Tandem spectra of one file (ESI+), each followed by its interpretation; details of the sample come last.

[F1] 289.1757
272.0924  18,
244.0971  9,
243.1711  11 C12H23N2O3+ (loss of CH2O2),
226.0870  18,
211.0760  16,
190.0503  7,
166.0504  19,
146.0605  10 C9H8NO+,
144.1023  100 C7H14NO2+,
98.0971  10 C6H12N+
Ion C13H25N2O5+, likely [M+H]+ of C13H24N2O5; structure open. Class: Carboxylic acids and derivatives. (p = 0.79). RT 372 s.

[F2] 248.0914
248.0944  37 precursor,
231.0771  20,
230.1405  13,
220.0972  12 C12H14NO3+ (loss of CO),
202.1270  14,
189.0668  8,
105.0705  8 C8H9+,
86.0972  19,
81.0342  100 C5H5O+,
70.0660  9 C4H8N+
Ion C13H14NO4+, likely [M+H]+ of C13H13NO4; structure open. (p = 0.82). RT 372 s.

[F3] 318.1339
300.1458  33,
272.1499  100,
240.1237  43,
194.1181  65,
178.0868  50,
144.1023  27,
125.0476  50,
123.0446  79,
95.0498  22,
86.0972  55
Low-mass fragments fit 144.1023 C7H14NO2+, 123.0446 C7H7O2+, 95.0498 C6H7O+, 86.0972 C5H12N+. No confident formula. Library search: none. RT 372 s.

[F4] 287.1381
287.1369  15 precursor,
269.1500  8,
264.1350  7,
241.1556  6,
195.1133  11 C10H15N2O2+ (loss of C6H4O),
177.1030  9 C10H13N2O+,
128.0711  100 C6H10NO2+,
110.0719  19,
108.0450  22 C6H6NO+,
70.0660  13 C4H8N+
Ion formula probably C16H19N2O3+. Another ion of the same compound would help confirm this. (p = 0.60). RT 372 s.

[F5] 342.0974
324.1469  37,
324.0891  18 C18H14NO5+ (loss of H2O),
296.0901  15,
284.0923  21 C16H14NO4+ (loss of C2H2O2),
268.0615  100 C15H10NO4+ (loss of C3H6O2),
266.0819  30 C16H12NO3+ (loss of C2H4O3),
245.1144  15,
238.0873  33 C15H12NO2+,
86.0972  25,
70.0660  33 C4H8N+
Ion C18H16NO6+, likely [M+H]+ of C18H15NO6; structure open. (p = 0.83). RT 372 s.

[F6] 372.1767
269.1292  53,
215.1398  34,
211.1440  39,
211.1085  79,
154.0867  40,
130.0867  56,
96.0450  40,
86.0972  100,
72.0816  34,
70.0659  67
Candidate ion formulas, none certain: C16H26N3O7+ (score 0.87, explains 80%). The first would be C16H25N3O7 as [M+H]+. Assuming C16H26N3O7+: fragments: 215.1398 C10H19N2O3+, 211.1440 C11H19N2O2+, 211.1085 C10H15N2O3+, 154.0867 C8H12NO2+, 130.0867 C6H12NO2+, 96.0450 C5H6NO+, 86.0972 C5H12N+, 72.0816 C4H10N+, 70.0659 C4H8N+. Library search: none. RT 373 s.

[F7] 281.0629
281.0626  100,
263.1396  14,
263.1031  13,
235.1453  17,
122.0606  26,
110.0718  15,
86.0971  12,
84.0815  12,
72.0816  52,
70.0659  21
Low-mass fragments fit 72.0816 C4H10N+, 70.0659 C4H8N+. No confident formula. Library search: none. RT 373 s.

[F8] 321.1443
321.1448  100 precursor,
303.1336  20,
275.1635  8,
257.1504  18,
245.1502  24,
215.1187  10 C13H15N2O+,
162.0765  59 C6H12NO4+,
144.0660  7 C6H10NO3+,
116.0711  10 C5H10NO2+,
86.0972  5 C5H12N+
Ion formula probably C16H21N2O5+. (p = 0.84). RT 373 s.

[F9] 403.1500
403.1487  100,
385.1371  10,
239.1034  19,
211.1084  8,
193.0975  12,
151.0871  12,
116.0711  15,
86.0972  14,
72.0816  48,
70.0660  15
Candidate ion formulas, none certain: C20H23N2O7+ (score 0.89, explains 85%). The first would be C20H22N2O7 as [M+H]+. Assuming C20H23N2O7+: assigned ions: 239.1034 C11H15N2O4+, 211.1084 C10H15N2O3+, 193.0975 C10H13N2O2+, 151.0871 C8H11N2O+, 116.0711 C5H10NO2+, 86.0972 C5H12N+, 72.0816 C4H10N+, 70.0660 C4H8N+. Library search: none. RT 373 s.

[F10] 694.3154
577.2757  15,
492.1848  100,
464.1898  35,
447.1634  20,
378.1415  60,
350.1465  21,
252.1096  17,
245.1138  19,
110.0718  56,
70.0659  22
Low-mass fragments fit 110.0718 C5H8N3+, 70.0659 C4H8N+. No confident formula. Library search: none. RT 373 s.

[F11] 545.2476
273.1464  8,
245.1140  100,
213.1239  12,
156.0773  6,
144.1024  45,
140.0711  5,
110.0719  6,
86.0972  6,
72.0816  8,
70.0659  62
Low-mass fragments fit 156.0773 C6H10N3O2+, 144.1024 C7H14NO2+, 140.0711 C7H10NO2+, 110.0719 C5H8N3+, 86.0972 C5H12N+, 70.0659 C4H8N+. No confident formula. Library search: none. RT 373 s.

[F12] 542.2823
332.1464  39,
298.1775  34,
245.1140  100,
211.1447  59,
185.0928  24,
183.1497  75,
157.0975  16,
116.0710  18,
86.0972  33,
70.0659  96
Low-mass fragments fit 157.0975 C7H13N2O2+, 116.0710 C5H10NO2+, 86.0972 C5H12N+, 70.0659 C4H8N+. No confident formula. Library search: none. RT 373 s.

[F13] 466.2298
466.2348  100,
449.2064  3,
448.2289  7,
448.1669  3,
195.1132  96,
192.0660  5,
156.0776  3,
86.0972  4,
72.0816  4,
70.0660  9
Low-mass fragments fit 70.0660 C4H8N+. No confident formula. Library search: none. RT 374 s.

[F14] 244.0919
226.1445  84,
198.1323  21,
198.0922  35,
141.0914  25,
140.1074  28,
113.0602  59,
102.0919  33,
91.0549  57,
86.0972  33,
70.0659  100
Low-mass fragments fit 113.0602 C6H9O2+, 102.0919 C5H12NO+, 91.0549 C7H7+, 86.0972 C5H12N+, 70.0659 C4H8N+. No confident formula. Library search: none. RT 374 s.

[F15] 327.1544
327.1555  100 precursor,
309.1455  53 C15H21N2O5+ (loss of H2O),
279.1346  28 C14H19N2O4+ (loss of CH4O2),
261.1237  41 C14H17N2O3+ (loss of CH6O3),
214.1274  52,
213.1239  34 C10H17N2O3+,
195.1134  21 C10H15N2O2+,
182.0817  18 C9H12NO3+,
72.0816  19 C4H10N+,
70.0659  62 C4H8N+
Ion formula probably C15H23N2O6+. (p = 0.52). RT 374 s.

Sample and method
Source given for the study: cereal vinegar sediment (food)
Instrument: Q Exactive HF-X
Sample: method: positive mode, HSS T3, Q Exactive HF-X; material: cereal vinegar sediment; extract: 80% methanol
Dataset: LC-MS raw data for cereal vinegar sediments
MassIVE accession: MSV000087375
